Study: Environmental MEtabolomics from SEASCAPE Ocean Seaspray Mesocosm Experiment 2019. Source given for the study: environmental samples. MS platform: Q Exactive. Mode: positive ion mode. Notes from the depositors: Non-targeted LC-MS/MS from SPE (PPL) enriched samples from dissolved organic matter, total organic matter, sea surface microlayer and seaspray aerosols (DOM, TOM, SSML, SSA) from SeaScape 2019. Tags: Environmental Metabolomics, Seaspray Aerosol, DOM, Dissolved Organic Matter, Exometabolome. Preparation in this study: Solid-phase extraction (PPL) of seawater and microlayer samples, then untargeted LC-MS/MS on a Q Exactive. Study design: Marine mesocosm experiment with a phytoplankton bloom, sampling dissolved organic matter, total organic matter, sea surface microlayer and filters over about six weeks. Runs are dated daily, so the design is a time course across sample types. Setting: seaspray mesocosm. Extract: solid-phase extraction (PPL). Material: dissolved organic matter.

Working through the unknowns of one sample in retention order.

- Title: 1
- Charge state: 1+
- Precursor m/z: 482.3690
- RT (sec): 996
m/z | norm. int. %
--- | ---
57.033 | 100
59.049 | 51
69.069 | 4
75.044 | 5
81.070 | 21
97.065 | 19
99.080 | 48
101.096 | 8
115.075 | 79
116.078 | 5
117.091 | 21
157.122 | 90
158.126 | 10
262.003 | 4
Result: Likely formula C24H48O8 ([M+NH4]+, ion C24H52NO8+). Class: Organooxygen compounds. Estimated probability 0.88.
Chance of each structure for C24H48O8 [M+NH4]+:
- C=CCOCC(C)OCC(C)OCC(C)OCC(C)OCC(C)OCC(C)OCC(C)O (in silico) 0.22
- something else 0.78
Peak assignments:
- 157.122 C9H17O2+
- 117.091 C6H13O2+
- 115.075 C6H11O2+
- 101.096 C6H13O+
- 99.080 C6H11O+
- 97.065 C6H9O+
- 81.070 C6H9+
- 75.044 C3H7O2+
- 59.049 C3H7O+
- 57.033 C3H5O+

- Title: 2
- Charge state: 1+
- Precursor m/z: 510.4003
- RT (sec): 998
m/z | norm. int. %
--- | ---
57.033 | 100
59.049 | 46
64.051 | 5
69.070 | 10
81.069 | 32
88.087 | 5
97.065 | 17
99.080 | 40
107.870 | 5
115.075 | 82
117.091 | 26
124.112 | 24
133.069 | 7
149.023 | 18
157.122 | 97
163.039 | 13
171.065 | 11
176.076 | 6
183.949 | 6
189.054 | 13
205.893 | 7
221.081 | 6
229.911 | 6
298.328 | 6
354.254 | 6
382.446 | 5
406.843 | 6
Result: Ion formula probably C26H56NO8+. Class: Organooxygen compounds. Estimated probability 0.74.
Peak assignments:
- 171.065 C8H11O4+
- 163.039 C9H7O3+
- 157.122 C9H17O2+
- 149.023 C8H5O3+
- 117.091 C6H13O2+
- 115.075 C6H11O2+
- 99.080 C6H11O+
- 97.065 C6H9O+
- 81.069 C6H9+
- 69.070 C5H9+
- 59.049 C3H7O+
- 57.033 C3H5O+

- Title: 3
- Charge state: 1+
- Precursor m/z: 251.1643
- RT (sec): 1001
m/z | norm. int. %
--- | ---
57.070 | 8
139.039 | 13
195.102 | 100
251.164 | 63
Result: Tentatively 3,5-Di-Tert-Butyl-4-Hydroxybenzoic Acid, CC(C)(C)c1cc(C(=O)O)cc(C(C)(C)C)c1O (C15H22O3, [M+H]+). Class: Benzene and substituted derivatives. Estimated probability 0.57.
Chance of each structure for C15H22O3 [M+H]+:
- 3,5-Di-Tert-Butyl-4-Hydroxybenzoic Acid, CC(C)(C)c1cc(C(=O)O)cc(C(C)(C)C)c1O 0.57
- something else 0.43
Peak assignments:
- 251.164 C15H23O3+ (precursor)
- 195.102 C11H15O3+ (C4H8 lost)
- 139.039 C7H7O3+
- 57.070 C4H9+

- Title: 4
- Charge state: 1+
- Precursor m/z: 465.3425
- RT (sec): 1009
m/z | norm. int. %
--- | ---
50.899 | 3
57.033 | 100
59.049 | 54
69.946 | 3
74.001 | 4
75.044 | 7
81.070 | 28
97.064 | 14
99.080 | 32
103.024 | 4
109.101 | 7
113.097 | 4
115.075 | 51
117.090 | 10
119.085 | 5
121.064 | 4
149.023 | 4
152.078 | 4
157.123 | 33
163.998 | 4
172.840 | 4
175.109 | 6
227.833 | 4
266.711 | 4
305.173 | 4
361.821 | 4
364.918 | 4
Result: Likely formula C24H48O8 ([M+H]+, ion C24H49O8+). Class: Organooxygen compounds. Estimated probability 0.87.
Chance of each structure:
- C=CCOCC(C)OCC(C)OCC(C)OCC(C)OCC(C)OCC(C)OCC(C)O as [M+H]+ (in silico) 0.16
- PPG (8), CC(O)COC(C)COC(C)COC(C)COC(C)COC(C)COC(C)COC(C)CO as [M+H-H2O]+ 0.10
- something else 0.74
Peak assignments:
- 157.123 C9H17O2+
- 149.023 C8H5O3+
- 121.064 C8H9O+
- 119.085 C9H11+
- 117.090 C6H13O2+
- 115.075 C6H11O2+
- 109.101 C8H13+
- 99.080 C6H11O+
- 97.064 C6H9O+
- 81.070 C6H9+
- 75.044 C3H7O2+
- 59.049 C3H7O+
- 57.033 C3H5O+

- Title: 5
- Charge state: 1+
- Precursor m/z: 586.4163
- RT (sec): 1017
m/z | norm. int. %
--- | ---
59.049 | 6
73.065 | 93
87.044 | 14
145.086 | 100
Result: Likely formula C28H56O11 ([M+NH4]+, ion C28H60NO11+). Estimated probability 0.77.
Peak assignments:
- 145.086 C7H13O3+
- 87.044 C4H7O2+
- 73.065 C4H9O+
- 59.049 C3H7O+

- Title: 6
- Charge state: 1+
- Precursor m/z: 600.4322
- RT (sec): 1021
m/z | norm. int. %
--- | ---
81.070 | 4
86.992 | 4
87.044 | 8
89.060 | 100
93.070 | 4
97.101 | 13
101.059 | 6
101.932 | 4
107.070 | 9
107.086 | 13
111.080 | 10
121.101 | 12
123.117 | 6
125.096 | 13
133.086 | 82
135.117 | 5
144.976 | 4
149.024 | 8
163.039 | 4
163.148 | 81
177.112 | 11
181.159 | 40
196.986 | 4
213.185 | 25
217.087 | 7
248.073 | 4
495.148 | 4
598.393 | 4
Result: By mass alone: 163.148 C12H19+, 133.086 C6H13O3+, 125.096 C8H13O+, 123.117 C9H15+, 121.101 C9H13+, 111.080 C7H11O+, 107.086 C8H11+, 107.070 C4H11O3+, 101.059 C5H9O2+, 97.101 C7H13+, 89.060 C4H9O2+, 87.044 C4H7O2+. Often a marker: 133.086 (polyethylene glycol unit), 89.060 (polyethylene glycol unit); isomers are possible. Tentative formulas, best first: C29H62NO11+, score 0.48.

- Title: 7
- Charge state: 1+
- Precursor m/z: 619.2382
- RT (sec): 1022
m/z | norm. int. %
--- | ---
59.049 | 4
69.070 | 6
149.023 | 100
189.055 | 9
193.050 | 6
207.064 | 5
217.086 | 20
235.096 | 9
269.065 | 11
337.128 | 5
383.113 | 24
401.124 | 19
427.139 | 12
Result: Ion formula probably C31H39O13+. Estimated probability 0.76.
Peak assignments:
- 427.139 C23H23O8+
- 383.113 C21H19O7+
- 337.128 C17H21O7+
- 269.065 C12H13O7+
- 235.096 C13H15O4+
- 217.086 C13H13O3+
- 207.064 C11H11O4+
- 193.050 C10H9O4+
- 189.055 C11H9O3+
- 149.023 C8H5O3+
- 69.070 C5H9+

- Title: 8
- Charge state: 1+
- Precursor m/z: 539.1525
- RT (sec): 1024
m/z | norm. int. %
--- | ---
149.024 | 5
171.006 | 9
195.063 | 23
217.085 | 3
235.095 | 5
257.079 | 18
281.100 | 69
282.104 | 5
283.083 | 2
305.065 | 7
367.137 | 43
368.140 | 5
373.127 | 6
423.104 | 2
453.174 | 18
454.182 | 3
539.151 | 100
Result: Likely formula C26H28O11 ([M+Na]+, ion C26H28NaO11+). Estimated probability 0.85.
Chance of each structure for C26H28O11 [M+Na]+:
- O=C1OCCOCCOCCOC(=O)c2ccccc2C(=O)OCCOCCOC(=O)c2ccccc21 (in silico) 0.10
- something else 0.90
Peak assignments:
- 539.151 C26H28NaO11+ (precursor)
- 305.065 C15H13O7+
- 281.100 C12H18NaO6+
- 257.079 C13H14NaO4+
- 195.063 C8H12NaO4+
- 149.024 C8H5O3+

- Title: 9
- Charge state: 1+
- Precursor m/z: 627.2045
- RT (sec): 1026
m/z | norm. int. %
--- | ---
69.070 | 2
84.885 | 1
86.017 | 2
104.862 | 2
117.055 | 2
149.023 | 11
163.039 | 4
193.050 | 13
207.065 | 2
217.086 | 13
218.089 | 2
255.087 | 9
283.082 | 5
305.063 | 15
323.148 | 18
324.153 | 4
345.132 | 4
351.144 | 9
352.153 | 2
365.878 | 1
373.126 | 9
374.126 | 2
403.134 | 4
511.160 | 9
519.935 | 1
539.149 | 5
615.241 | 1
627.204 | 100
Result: Likely formula C30H36O13 ([M+Na]+, ion C30H36NaO13+). Estimated probability 0.81.
Peak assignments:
- 627.204 C30H36NaO13+ (precursor)
- 511.160 C27H27O10+
- 373.126 C18H22NaO7+
- 351.144 C18H23O7+
- 323.148 C17H23O6+
- 305.063 C13H14NaO7+
- 283.082 C13H15O7+
- 255.087 C12H15O6+
- 217.086 C13H13O3+
- 207.065 C11H11O4+
- 193.050 C10H9O4+
- 163.039 C9H7O3+
- 149.023 C8H5O3+
- 117.055 C5H9O3+
- 69.070 C5H9+

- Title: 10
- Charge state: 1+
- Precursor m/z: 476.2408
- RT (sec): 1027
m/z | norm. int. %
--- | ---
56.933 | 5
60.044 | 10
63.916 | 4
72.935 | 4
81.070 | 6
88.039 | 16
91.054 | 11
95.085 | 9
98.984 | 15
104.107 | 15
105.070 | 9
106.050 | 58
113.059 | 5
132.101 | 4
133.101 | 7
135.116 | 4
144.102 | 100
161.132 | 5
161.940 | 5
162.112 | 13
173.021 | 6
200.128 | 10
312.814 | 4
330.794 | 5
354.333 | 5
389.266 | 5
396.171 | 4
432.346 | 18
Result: Tentative formulas, best first: C22H39NO8P+, score 0.58. If right, neutral C22H38NO8P, [M+H]+. Under C22H39NO8P+: fragments: 200.128 C10H18NO3+, 173.021 C3H10O6P+, 162.112 C7H16NO3+, 161.132 C12H17+, 144.102 C7H14NO2+, 135.116 C10H15+, 133.101 C10H13+, 132.101 C6H14NO2+, 113.059 C6H9O2+, 106.050 C3H8NO3+, 105.070 C8H9+, 104.107 C5H14NO+, 98.984 H4O4P+, 95.085 C7H11+, 91.054 C7H7+, 88.039 C3H6NO2+, 81.070 C6H9+, 60.044 C2H6NO+.

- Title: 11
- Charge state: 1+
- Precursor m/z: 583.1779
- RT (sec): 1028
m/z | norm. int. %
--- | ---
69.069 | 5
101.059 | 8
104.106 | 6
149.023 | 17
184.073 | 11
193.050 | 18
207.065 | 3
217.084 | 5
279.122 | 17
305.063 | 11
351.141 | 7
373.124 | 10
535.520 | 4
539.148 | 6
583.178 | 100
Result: By mass alone: 69.069 C5H9+.

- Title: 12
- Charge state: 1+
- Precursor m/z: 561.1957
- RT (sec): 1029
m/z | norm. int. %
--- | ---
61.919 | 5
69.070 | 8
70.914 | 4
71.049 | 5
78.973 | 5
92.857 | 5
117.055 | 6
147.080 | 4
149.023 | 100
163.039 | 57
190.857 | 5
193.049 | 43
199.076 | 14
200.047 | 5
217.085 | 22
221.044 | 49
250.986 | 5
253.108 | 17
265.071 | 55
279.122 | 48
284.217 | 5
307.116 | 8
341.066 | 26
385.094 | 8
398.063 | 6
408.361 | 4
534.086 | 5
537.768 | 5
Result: Likely formula C28H32O12 ([M+H]+, ion C28H33O12+). Class: Carboxylic acids and derivatives. Estimated probability 0.88.
Peak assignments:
- 341.066 C18H13O7+
- 279.122 C15H19O5+
- 265.071 C13H13O6+
- 253.108 C13H17O5+
- 221.044 C11H9O5+
- 217.085 C13H13O3+
- 199.076 C13H11O2+
- 193.049 C10H9O4+
- 163.039 C9H7O3+
- 149.023 C8H5O3+
- 147.080 C10H11O+
- 117.055 C5H9O3+
- 71.049 C4H7O+
- 69.070 C5H9+

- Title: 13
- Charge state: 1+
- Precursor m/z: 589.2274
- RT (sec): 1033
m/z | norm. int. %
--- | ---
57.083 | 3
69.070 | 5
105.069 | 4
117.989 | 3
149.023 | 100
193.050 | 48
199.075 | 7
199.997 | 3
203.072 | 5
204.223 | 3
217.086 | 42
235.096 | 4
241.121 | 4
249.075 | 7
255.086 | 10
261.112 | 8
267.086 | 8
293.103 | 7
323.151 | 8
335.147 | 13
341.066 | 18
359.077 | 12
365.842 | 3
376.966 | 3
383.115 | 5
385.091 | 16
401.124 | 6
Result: Likely formula C30H36O12 ([M+H]+, ion C30H37O12+). Estimated probability 0.76.
Peak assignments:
- 385.091 C20H17O8+
- 359.077 C18H15O8+
- 341.066 C18H13O7+
- 267.086 C13H15O6+
- 261.112 C15H17O4+
- 255.086 C12H15O6+
- 249.075 C13H13O5+
- 235.096 C13H15O4+
- 217.086 C13H13O3+
- 199.075 C13H11O2+
- 193.050 C10H9O4+
- 149.023 C8H5O3+
- 105.069 C8H9+
- 69.070 C5H9+

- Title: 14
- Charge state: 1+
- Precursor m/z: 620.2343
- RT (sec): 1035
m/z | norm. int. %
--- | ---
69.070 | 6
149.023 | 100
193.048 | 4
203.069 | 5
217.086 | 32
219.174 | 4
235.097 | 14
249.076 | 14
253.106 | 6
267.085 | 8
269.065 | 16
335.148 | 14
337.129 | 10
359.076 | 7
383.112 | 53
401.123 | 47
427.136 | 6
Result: Likely formula C30H34O13 ([M+NH4]+, ion C30H38NO13+). Estimated probability 0.87.
Peak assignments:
- 401.123 C21H21O8+
- 383.112 C21H19O7+
- 359.076 C18H15O8+
- 337.129 C17H21O7+
- 269.065 C12H13O7+
- 253.106 C13H17O5+
- 249.076 C13H13O5+
- 235.097 C13H15O4+
- 219.174 C15H23O+
- 217.086 C13H13O3+
- 149.023 C8H5O3+
- 69.070 C5H9+

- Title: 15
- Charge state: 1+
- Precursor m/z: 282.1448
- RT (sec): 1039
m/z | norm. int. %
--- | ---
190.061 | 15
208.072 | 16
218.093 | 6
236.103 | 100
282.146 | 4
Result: Tentatively CCOC(=O)C(=CNc1cc(C)nn1C)C(=O)OCC (C13H19N3O4, [M+H]+). Estimated probability 0.52.
Chance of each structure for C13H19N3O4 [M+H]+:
- CCOC(=O)C(=CNc1cc(C)nn1C)C(=O)OCC 0.52
- CCOC(=O)C(=CNc1ccnn1CC)C(=O)OCC 0.06
- CCOC(=O)Nc1cc(NC(=O)OCC)c(C)nc1C 0.05
- something else 0.37
Peak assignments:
- 282.146 C13H20N3O4+ (precursor)
- 236.103 C11H14N3O3+ (C2H6O lost)
- 218.093 C11H12N3O2+ (C2H8O2 lost)
- 208.072 C9H10N3O3+ (C4H10O lost)
- 190.061 C11H10O3+•

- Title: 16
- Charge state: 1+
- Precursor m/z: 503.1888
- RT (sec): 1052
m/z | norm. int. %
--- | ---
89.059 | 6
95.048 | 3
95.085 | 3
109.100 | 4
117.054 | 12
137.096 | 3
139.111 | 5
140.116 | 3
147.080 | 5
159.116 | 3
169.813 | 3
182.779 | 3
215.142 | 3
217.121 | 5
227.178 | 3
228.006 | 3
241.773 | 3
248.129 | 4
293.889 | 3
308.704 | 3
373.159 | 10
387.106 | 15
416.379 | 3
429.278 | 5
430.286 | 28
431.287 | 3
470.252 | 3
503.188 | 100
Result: Ion formula probably C24H32NaO10+.

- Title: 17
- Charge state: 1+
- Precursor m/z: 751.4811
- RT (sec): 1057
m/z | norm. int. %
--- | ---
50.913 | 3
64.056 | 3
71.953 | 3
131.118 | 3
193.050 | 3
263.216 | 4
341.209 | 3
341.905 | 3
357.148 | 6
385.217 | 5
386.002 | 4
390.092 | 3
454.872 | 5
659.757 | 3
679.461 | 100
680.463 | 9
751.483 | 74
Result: Likely formula C36H72O14 ([M+Na]+, ion C36H72NaO14+). Class: Organooxygen compounds. This ion alone may not settle the call. Estimated probability 0.86.

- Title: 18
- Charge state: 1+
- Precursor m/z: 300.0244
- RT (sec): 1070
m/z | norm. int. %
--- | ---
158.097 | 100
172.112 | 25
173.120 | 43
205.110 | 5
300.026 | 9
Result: Not annotated.

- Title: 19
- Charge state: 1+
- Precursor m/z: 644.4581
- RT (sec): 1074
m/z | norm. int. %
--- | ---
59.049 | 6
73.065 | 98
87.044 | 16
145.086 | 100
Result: Likely formula C31H62O12 ([M+NH4]+, ion C31H66NO12+). Estimated probability 0.74.
Peak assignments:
- 145.086 C7H13O3+
- 87.044 C4H7O2+
- 73.065 C4H9O+
- 59.049 C3H7O+
